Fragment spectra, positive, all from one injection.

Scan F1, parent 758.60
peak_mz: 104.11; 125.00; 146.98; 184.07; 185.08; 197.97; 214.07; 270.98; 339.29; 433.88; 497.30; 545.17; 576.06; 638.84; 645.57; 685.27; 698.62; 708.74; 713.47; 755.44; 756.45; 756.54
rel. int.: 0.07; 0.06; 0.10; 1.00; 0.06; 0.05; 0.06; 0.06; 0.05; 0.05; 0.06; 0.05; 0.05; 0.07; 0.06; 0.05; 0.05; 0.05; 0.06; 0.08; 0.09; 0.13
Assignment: Ion formula probably C43H85NO7P+. Eluted at 7.4 min.

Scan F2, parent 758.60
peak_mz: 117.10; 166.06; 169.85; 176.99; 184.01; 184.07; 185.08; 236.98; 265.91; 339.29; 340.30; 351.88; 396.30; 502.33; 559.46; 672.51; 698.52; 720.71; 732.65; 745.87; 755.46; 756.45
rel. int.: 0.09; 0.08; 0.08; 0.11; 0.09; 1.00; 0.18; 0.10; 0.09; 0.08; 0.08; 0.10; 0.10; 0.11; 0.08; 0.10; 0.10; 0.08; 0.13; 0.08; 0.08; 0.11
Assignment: Ion formula probably C43H85NO7P+. Eluted at 7.3 min.

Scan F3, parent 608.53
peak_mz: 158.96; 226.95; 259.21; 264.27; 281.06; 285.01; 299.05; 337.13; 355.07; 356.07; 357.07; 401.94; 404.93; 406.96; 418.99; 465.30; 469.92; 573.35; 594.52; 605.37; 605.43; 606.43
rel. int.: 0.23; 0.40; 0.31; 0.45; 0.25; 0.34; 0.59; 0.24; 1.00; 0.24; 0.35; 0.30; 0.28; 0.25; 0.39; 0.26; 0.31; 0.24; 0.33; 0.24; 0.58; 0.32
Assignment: Ion formula probably C35H71NNaO5+. Another ion of the same compound would help confirm this. Eluted at 12.1 min.

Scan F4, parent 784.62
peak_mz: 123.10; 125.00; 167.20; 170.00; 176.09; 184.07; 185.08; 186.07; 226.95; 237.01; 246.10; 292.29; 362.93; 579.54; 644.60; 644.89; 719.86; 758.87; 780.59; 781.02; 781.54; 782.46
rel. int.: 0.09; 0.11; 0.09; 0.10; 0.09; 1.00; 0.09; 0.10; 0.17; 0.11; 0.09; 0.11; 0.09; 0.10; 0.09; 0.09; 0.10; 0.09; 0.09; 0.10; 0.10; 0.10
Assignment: Ion formula probably C45H87NO7P+. Eluted at 12.2 min.

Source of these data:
Species named by the depositors: Homo sapiens
Acquired on: maXis
Preparation in this study: Samples extracted with ethyl acetate or methanol; analysed by LC-MS/MS on a maXis qTOF instrument.
Extract: ethyl acetate
Clinical group: cystic fibrosis
Study: Lung cysticFibrosis tandemMS
